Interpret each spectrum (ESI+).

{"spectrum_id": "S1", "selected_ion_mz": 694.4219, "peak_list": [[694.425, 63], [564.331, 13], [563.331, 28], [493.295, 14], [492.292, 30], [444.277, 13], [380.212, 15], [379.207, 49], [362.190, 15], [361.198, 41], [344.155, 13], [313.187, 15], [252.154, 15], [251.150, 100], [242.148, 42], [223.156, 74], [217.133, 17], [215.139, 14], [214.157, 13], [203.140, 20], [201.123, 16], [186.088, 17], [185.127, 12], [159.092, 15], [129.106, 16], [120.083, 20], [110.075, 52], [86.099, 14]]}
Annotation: Likely formula C32H55N9O8 ([M+H]+, ion C32H56N9O8+). (p = 0.86). Eluted at 3.8 min.
Peak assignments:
159.092 = C10H11N2+
186.088 = C7H12N3O3+
201.123 = C9H17N2O3+
203.140 = C9H19N2O3+
215.139 = C10H19N2O3+
217.133 = C13H17N2O+
223.156 = C11H19N4O+
344.155 = C11H20N8O5+•
444.277 = C15H38N7O8+
492.292 = C23H38N7O5+
563.331 = C26H43N8O6+
694.425 = C32H56N9O8+ (precursor)

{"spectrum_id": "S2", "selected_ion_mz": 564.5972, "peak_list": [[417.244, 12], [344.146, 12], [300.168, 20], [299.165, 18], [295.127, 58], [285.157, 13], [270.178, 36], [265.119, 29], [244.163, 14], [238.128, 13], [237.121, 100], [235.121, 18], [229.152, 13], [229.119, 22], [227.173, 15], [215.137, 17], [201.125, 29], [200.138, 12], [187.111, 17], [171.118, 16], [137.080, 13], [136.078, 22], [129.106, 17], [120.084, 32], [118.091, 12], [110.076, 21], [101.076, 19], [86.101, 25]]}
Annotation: Small ions: 171.118 C13H15+. No formula scored well. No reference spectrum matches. Eluted at 3.8 min.

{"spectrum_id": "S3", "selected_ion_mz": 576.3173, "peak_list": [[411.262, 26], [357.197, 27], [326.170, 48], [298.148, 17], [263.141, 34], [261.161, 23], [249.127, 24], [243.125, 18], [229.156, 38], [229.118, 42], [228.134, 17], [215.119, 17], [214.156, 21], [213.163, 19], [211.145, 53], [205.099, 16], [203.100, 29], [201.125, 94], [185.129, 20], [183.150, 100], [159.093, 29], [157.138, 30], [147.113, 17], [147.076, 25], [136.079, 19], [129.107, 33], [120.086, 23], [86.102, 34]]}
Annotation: Small ions: 147.113 C6H15N2O2+, 147.076 C5H11N2O3+. No formula scored well. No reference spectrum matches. Eluted at 3.8 min.

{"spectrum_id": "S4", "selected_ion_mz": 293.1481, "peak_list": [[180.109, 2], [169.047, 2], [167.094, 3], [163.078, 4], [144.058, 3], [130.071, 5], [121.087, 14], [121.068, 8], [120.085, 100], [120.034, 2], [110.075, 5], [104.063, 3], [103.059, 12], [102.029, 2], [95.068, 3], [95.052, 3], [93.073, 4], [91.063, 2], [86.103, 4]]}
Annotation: Likely formula C15H20N2O4 ([M+H]+, ion C15H21N2O4+). Some main peaks are unassigned, so the spectrum may be mixed. Eluted at 3.9 min.

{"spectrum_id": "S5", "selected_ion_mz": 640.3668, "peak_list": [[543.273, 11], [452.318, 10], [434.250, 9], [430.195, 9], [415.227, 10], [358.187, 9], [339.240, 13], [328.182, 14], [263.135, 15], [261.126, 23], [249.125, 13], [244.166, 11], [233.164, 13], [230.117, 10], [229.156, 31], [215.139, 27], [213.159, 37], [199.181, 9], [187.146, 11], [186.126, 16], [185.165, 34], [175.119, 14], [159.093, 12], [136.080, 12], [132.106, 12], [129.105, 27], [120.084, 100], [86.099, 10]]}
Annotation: Ion formula probably C34H50N5O7+. (p = 0.59). Eluted at 3.9 min.
Peak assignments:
159.093 = C10H11N2+
175.119 = C6H15N4O2+
185.165 = C10H21N2O+
199.181 = C11H23N2O+
213.159 = C11H21N2O2+
215.139 = C10H19N2O3+
229.156 = C11H21N2O3+
230.117 = C12H14N4O+•
233.164 = C12H19N5+•
244.166 = C11H22N3O3+
261.126 = C17H15N3+•
263.135 = C9H19N4O5+
339.240 = C17H31N4O3+
415.227 = C28H31O3+
434.250 = C31H32NO+
452.318 = C29H42NO3+
543.273 = C32H37N3O5+•

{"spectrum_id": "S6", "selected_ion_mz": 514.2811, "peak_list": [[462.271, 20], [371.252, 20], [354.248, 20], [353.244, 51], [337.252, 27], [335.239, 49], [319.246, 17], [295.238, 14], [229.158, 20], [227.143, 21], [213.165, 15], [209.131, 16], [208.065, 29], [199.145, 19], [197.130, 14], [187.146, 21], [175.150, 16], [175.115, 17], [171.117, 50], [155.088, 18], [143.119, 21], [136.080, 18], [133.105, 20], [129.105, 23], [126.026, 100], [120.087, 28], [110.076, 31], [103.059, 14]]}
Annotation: Composition C26H44NO7S+; not identified further. Eluted at 4.1 min.

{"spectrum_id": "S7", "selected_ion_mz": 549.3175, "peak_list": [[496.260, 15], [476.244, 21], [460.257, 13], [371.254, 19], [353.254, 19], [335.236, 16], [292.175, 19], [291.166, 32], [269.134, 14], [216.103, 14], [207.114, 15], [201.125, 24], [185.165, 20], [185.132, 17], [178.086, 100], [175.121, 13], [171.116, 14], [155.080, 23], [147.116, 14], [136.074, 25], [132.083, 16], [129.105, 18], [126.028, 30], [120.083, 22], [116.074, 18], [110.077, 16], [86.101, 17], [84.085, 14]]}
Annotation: Ion formula probably C28H43N4O7+. The selected precursor is its M+2 isotope peak. (p = 0.53). Eluted at 4.1 min.

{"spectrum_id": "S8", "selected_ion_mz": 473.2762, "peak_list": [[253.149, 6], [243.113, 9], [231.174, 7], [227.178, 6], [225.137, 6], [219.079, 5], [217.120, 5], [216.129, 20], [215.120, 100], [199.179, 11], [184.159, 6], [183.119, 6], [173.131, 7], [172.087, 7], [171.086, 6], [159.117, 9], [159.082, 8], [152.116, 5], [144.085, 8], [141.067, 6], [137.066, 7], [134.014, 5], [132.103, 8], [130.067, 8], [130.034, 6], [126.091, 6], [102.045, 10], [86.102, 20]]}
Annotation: Small ions: 172.087 C10H10N3+, 159.117 C12H15+, 132.103 C6H14NO2+, 126.091 C7H12NO+. No formula scored well. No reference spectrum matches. Eluted at 4.4 min.

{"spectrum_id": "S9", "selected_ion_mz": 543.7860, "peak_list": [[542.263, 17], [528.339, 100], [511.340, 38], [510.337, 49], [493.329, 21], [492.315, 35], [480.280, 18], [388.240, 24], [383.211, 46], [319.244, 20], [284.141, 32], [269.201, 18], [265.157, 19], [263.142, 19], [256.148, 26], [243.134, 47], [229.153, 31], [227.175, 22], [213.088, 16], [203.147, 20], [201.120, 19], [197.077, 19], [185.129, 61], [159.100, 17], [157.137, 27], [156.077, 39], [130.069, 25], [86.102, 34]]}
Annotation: Small ions: 156.077 C6H10N3O2+. No formula scored well. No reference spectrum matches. Eluted at 4.5 min.

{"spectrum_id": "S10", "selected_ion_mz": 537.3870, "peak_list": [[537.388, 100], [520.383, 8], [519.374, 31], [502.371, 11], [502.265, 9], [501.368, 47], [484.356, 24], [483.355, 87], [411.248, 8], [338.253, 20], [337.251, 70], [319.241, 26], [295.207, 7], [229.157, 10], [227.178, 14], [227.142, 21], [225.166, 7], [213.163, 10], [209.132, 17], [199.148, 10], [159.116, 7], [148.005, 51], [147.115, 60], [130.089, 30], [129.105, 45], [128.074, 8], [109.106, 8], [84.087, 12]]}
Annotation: Likely formula C30H52N2O6 ([M+H]+, ion C30H53N2O6+). Eluted at 4.6 min.

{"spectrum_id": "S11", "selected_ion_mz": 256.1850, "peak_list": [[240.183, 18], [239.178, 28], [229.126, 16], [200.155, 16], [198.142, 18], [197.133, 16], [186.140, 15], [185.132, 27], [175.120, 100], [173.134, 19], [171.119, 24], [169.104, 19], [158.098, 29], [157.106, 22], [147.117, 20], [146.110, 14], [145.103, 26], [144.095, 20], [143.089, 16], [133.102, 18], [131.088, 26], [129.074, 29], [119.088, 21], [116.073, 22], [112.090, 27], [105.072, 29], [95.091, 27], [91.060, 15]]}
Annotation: No formula scored well. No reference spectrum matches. Eluted at 4.6 min.

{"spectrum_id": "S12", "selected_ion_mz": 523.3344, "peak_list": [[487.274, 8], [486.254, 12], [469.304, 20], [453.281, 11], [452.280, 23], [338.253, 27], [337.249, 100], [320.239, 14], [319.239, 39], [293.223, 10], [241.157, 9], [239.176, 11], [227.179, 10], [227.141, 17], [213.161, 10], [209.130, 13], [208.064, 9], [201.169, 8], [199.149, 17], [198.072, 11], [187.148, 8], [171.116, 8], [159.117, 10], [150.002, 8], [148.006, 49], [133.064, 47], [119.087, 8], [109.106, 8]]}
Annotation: Likely Asn-CA, CC(CCC(=O)NC(CC(N)=O)C(=O)O)C1CCC2C3C(O)CC4CC(O)CCC4(C)C3CC(O)C12C or a close isomer (C28H46N2O7, [M+H]+). Class: Steroids and steroid derivatives. (p = 0.89). Eluted at 4.7 min.
Peak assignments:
133.064 = C9H9O+
159.117 = C12H15+
171.116 = C13H15+
187.148 = C14H19+
227.179 = C17H23+
239.176 = C13H23N2O2+
293.223 = C17H29N2O2+
319.239 = C19H31N2O2+
337.249 = C19H33N2O3+
452.280 = C28H38NO4+
469.304 = C25H43NO7+•
Candidates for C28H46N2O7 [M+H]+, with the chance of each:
Asn-CA, CC(CCC(=O)NC(CC(N)=O)C(=O)O)C1CCC2C3C(O)CC4CC(O)CCC4(C)C3CC(O)C12C: 0.21
something else: 0.79

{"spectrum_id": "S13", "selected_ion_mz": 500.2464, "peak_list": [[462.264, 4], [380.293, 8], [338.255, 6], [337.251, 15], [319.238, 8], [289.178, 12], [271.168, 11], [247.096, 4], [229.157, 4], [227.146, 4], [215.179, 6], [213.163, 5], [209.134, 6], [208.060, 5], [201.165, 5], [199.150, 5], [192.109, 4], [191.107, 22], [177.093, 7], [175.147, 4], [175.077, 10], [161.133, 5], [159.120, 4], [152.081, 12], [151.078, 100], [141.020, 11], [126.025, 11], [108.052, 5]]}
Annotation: Ion formula probably C24H38NO10+. Another ion of the same compound would help confirm this. Some main peaks are unassigned, so the spectrum may be mixed. Eluted at 4.8 min.

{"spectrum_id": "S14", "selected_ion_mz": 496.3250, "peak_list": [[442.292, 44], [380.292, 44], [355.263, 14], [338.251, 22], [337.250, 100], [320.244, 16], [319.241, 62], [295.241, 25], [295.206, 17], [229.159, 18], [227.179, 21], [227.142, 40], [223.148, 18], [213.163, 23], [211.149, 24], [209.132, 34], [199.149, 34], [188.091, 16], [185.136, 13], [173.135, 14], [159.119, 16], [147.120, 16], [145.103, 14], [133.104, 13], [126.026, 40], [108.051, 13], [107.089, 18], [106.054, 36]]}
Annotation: Composition C27H46NO7+; not identified further. Eluted at 4.8 min.

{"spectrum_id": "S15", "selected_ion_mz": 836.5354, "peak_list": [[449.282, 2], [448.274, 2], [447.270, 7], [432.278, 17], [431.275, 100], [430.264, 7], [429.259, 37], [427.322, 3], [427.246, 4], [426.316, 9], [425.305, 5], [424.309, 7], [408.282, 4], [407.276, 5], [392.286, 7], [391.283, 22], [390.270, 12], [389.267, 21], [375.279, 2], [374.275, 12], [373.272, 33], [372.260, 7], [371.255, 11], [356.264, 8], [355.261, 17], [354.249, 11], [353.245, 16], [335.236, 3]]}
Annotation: Ion formula probably C48H76NaO10+. The selected precursor is its M+1 isotope peak. (p = 0.63). Eluted at 5.1 min.

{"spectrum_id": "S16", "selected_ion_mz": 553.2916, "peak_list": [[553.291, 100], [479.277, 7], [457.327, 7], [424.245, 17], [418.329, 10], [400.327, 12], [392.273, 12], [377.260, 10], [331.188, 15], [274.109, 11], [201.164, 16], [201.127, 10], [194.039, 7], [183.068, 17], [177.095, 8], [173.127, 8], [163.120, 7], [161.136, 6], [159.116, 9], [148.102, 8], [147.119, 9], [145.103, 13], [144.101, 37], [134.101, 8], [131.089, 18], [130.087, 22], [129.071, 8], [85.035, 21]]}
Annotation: Small ions: 129.071 C10H9+. No formula scored well. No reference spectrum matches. Eluted at 5.3 min.

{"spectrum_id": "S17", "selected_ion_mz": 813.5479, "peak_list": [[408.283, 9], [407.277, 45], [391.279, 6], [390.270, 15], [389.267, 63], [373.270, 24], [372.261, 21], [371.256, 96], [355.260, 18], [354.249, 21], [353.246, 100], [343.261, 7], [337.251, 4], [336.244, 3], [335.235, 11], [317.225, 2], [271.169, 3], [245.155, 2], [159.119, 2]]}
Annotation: Composition C48H77O10+; not identified further. This scan alone may not settle the call. Eluted at 5.3 min.

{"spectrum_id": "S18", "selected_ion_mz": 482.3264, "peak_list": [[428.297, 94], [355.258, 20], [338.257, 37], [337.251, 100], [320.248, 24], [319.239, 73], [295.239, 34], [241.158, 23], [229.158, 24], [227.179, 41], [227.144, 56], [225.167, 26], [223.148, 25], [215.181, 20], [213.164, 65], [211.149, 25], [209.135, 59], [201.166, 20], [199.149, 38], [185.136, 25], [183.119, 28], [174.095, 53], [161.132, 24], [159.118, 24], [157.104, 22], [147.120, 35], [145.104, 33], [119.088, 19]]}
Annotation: Composition C27H48NO4S+; not identified further. Class: Steroids and steroid derivatives. (p = 0.99). Eluted at 5.5 min.
Peak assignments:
145.104 = C8H17S+
147.120 = C8H19S+
161.132 = C12H17+
174.095 = C8H16NOS+
185.136 = C11H21S+
199.149 = C15H19+
201.166 = C12H25S+
209.135 = C13H21S+
211.149 = C16H19+
213.164 = C16H21+
223.148 = C17H19+
225.167 = C14H25S+
227.144 = C16H19O+
227.179 = C17H23+
229.158 = C16H21O+
428.297 = C27H42NOS+

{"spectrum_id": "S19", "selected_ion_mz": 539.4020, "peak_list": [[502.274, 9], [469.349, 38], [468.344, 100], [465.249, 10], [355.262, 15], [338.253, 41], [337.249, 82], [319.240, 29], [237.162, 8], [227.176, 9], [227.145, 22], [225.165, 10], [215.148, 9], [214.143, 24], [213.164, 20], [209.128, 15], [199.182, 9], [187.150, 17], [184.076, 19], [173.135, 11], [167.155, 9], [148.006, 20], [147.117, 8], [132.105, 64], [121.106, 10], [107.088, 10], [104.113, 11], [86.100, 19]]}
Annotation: Ion formula probably C30H55N2O6+. Another ion of the same compound would help confirm this. Eluted at 5.6 min.

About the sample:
Species: Mus musculus
MS platform: maXis 4G
Preparation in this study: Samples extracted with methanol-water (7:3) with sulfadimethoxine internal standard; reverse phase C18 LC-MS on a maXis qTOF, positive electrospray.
Sample: material: ileum; treatment: taurocholic acid gavage; extract: methanol-water (7:3)
Title: Bile acids gavage experiment
